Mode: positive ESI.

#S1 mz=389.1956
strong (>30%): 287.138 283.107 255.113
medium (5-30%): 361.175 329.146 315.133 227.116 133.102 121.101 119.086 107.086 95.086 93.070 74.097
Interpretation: C22H29O6+; most likely C22H28O6 as [M+H]+. No structure assigned. Observed at 7.1 min.

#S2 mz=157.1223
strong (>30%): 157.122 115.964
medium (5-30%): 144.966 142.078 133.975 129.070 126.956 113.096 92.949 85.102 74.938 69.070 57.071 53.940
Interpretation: Composition C9H17O2+; not identified further. Observed at 7.1 min.

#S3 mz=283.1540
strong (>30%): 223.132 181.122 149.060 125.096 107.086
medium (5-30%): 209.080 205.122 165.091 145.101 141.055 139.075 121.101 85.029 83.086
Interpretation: C15H23O5+; most likely C15H22O5 as [M+H]+. No structure assigned. Observed at 7.2 min.
Peak formulas, by exact mass: 83.086 C6H11+; 85.029 C4H5O2+ (loss of C11H18O3); 107.086 C8H11+ (loss of C7H12O5); 121.101 C9H13+ (loss of C6H10O5); 125.096 C8H13O+ (loss of C7H10O4); 139.075 C8H11O2+ (loss of C7H12O3); 141.055 C7H9O3+ (loss of C8H14O2); 145.101 C11H13+ (loss of C4H10O5); 149.060 C9H9O2+ (loss of C6H14O3); 165.091 C10H13O2+ (loss of C5H10O3); 181.122 C11H17O2+ (loss of C4H6O3); 205.122 C13H17O2+ (loss of C2H6O3)

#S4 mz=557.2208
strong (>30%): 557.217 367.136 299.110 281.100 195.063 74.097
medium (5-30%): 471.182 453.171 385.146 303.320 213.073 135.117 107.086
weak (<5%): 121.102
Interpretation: Fragments with one fitting formula: 135.117 C10H15+, 121.102 C9H13+, 107.086 C8H11+, 74.097 C4H12N+. Observed at 7.5 min.

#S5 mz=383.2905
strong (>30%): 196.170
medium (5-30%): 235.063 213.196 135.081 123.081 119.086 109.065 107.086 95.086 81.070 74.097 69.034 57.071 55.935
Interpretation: Ion formula probably C21H39N2O4+. Observed at 7.5 min.
Peak formulas, by exact mass: 57.071 C4H9+; 69.034 C4H5O+; 74.097 C4H12N+; 81.070 C6H9+; 95.086 C7H11+; 107.086 C8H11+; 109.065 C7H9O+; 119.086 C9H11+; 123.081 C8H11O+; 135.081 C9H11O+; 196.170 C12H22NO+ (loss of C9H17NO3); 213.196 C12H25N2O+ (loss of C9H14O3)

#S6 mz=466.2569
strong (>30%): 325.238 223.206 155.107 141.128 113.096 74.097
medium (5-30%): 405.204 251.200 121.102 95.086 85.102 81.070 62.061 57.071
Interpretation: Probably PE 16:1, C21H40NO8P, as [M+H]+. Observed at 7.5 min.
Peak formulas, by exact mass: 57.071 C4H9+; 62.061 C2H8NO+; 74.097 C4H12N+; 81.070 C6H9+; 85.102 C6H13+; 95.086 C7H11+; 113.096 C7H13O+; 121.102 C9H13+; 141.128 C9H17O+; 155.107 C9H15O2+; 223.206 C15H27O+; 251.200 C16H27O2+; 325.238 C19H33O4+ (loss of C2H8NO4P); 405.204 C19H34O7P+ (loss of C2H7NO)

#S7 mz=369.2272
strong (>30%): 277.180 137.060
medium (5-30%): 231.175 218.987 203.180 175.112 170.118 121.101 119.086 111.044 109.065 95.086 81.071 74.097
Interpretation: C20H33O6+; most likely C20H32O6 as [M+H]+. No structure assigned. Observed at 7.6 min.
Peak formulas, by exact mass: 81.071 C6H9+; 95.086 C7H11+; 109.065 C7H9O+; 111.044 C6H7O2+; 119.086 C9H11+; 121.101 C9H13+; 137.060 C8H9O2+; 175.112 C12H15O+ (loss of C8H18O5); 203.180 C15H23+ (loss of C5H10O6); 231.175 C16H23O+ (loss of C4H10O5); 277.180 C17H25O3+ (loss of C3H8O3)

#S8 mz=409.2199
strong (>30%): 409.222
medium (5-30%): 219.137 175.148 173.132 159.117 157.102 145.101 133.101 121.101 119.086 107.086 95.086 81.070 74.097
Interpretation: Ion formula probably C20H34NaO7+. The call may need more than this one scan. Observed at 7.6 min.
Peak formulas, by exact mass: 81.070 C6H9+; 95.086 C7H11+; 107.086 C8H11+; 119.086 C9H11+; 121.101 C9H13+; 133.101 C10H13+; 145.101 C11H13+; 157.102 C12H13+; 159.117 C12H15+; 173.132 C13H17+; 175.148 C13H19+; 409.222 precursor

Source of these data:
Source given for the study: environmental samples
Instrument: Q Exactive HF
Preparation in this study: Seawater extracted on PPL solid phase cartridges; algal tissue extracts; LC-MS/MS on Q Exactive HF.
Sample metadata: extract: PPL solid phase extraction; material: seawater dissolved organic matter; water position: Mid_water; setting: kelp forest site 2
Project: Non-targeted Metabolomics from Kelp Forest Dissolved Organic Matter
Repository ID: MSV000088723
